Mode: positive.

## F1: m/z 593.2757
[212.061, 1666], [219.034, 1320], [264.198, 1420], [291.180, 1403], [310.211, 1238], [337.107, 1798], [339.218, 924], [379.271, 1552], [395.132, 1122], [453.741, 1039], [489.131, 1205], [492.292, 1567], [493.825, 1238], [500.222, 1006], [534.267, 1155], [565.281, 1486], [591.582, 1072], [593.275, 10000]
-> Ion formula probably C35H37N4O5+. This scan alone may not settle the call. Observed at 499 s.

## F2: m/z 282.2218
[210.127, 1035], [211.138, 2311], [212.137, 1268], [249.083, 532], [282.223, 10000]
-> Ion formula probably C20H28N+. Observed at 503 s.

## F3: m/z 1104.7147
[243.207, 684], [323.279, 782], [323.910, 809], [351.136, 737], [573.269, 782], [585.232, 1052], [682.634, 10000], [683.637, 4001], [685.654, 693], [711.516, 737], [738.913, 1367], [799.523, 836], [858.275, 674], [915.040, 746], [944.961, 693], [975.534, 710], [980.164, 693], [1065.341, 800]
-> Ion formula probably C54H107NO19P+. This scan alone may not settle the call. Observed at 506 s.
Ranked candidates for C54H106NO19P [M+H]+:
  0.13 MIPC-D (C24), CCCCCCCCCCCCCCCCCCCCCC(O)C(O)C(=O)NC(COP(=O)(O)OC1C(O)C(O)C(O)C(O)C1OC1OC(CO)C(O)C(O)C1O)C(O)C(O)CCCCCCCCCCCCCC
  0.87 other
Peaks:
  711.516: C37H76O10P+
  682.634: C42H84NO5+
  351.136: C18H24O5P+

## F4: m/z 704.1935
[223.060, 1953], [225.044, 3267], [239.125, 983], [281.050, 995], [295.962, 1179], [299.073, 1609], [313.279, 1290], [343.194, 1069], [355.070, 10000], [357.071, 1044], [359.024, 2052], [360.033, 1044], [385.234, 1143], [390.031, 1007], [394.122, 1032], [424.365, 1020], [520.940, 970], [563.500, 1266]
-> Likely siloxane background ion. This scan alone may not settle the call. Observed at 525 s.

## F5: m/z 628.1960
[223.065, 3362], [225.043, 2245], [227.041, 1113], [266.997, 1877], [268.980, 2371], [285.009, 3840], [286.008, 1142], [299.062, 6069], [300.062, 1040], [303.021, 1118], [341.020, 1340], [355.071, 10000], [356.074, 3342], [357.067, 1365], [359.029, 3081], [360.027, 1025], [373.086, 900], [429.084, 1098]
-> Likely siloxane background ion. Observed at 544 s.

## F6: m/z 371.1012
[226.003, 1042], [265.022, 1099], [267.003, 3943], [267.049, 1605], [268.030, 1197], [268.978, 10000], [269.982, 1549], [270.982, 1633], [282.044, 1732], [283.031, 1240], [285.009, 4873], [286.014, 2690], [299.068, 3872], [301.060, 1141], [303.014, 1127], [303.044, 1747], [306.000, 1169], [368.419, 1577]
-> Likely siloxane background ion. Observed at 546 s.

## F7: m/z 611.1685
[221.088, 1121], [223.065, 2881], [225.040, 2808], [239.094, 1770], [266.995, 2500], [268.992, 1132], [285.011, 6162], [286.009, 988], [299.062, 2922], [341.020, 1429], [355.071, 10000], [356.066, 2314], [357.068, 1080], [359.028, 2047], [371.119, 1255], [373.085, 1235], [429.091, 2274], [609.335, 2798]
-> Likely siloxane background ion. Observed at 547 s.

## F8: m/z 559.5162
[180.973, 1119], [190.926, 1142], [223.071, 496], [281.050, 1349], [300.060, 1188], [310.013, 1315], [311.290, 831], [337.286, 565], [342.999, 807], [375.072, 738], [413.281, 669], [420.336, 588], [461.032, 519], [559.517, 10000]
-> The ion is C34H68N2NaO2+. This ion alone may not settle the call. Observed at 558 s.

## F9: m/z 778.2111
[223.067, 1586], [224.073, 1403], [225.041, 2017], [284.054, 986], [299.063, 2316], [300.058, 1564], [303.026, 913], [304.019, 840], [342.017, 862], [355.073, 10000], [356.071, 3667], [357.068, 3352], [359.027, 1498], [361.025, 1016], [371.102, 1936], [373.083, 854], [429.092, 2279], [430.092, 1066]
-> Likely siloxane background ion. This scan alone may not settle the call. Observed at 559 s.

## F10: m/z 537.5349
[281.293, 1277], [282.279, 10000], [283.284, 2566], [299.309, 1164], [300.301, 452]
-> [M+H]+ of C34H68N2O2; a weak lead is N-[2-(hexadecanoylamino)ethyl]hexadecanamide, CCCCCCCCCCCCCCCC(=O)NCCNC(=O)CCCCCCCCCCCCCCC or something close to it. Class: Fatty Acyls. This scan alone may not settle the call. Observed at 560 s.
Ranked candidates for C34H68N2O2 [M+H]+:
  0.59 N-[2-(hexadecanoylamino)ethyl]hexadecanamide, CCCCCCCCCCCCCCCC(=O)NCCNC(=O)CCCCCCCCCCCCCCC
  0.41 other
Peaks:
  282.279: C18H36NO+

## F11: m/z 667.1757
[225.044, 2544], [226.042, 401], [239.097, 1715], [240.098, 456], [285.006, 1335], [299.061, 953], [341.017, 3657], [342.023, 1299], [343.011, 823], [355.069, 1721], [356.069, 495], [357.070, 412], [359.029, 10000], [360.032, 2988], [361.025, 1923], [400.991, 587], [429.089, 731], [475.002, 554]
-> Likely siloxane background ion. Observed at 576 s.

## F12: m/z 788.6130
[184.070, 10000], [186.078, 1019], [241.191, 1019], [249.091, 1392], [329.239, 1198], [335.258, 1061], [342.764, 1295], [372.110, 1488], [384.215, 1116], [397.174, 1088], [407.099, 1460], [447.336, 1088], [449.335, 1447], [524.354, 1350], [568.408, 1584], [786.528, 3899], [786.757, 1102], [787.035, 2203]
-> Ion formula probably C44H87NO8P+. Observed at 579 s.

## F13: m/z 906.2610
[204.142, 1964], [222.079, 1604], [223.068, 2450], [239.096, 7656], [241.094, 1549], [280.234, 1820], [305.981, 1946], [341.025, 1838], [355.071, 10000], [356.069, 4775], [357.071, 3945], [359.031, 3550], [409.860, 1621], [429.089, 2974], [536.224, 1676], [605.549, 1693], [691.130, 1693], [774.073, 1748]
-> Ion formula probably C41H48NO22+. This scan alone may not settle the call. Observed at 580 s.

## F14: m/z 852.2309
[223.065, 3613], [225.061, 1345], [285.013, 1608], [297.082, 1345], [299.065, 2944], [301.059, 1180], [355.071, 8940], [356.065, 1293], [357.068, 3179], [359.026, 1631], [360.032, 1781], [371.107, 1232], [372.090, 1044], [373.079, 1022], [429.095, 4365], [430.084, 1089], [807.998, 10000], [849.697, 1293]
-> Likely siloxane background ion. Observed at 582 s.

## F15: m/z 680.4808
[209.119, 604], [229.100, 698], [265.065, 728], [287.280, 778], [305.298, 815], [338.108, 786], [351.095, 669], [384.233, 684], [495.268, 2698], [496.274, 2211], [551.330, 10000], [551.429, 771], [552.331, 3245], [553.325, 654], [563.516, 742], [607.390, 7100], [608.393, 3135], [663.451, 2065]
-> Likely Tris(2,4-di-tert-butylphenyl)phosphate, CC(C)(C)c1ccc(OP(=O)(Oc2ccc(C(C)(C)C)cc2C(C)(C)C)Oc2ccc(C(C)(C)C)cc2C(C)(C)C)c(C(C)(C)C)c1 (C42H63O4P, [M+NH4]+). Class: Organic phosphoric acids and derivatives. Observed at 598 s.
Ranked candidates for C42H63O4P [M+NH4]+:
  0.73 Tris(2,4-di-tert-butylphenyl)phosphate, CC(C)(C)c1ccc(OP(=O)(Oc2ccc(C(C)(C)C)cc2C(C)(C)C)Oc2ccc(C(C)(C)C)cc2C(C)(C)C)c(C(C)(C)C)c1
  0.27 other
Peaks:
  663.451: C42H64O4P+ loss of NH3
  607.390: C38H56O4P+ loss of C4H11N
  563.516: C40H67O+
  551.330: C34H48O4P+
  496.274: C30H41O4P+•

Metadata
Mass spectrometer: maXis
Run type: blank
Method: C18 reversed phase, ESI, maXis Q-TOF
Project: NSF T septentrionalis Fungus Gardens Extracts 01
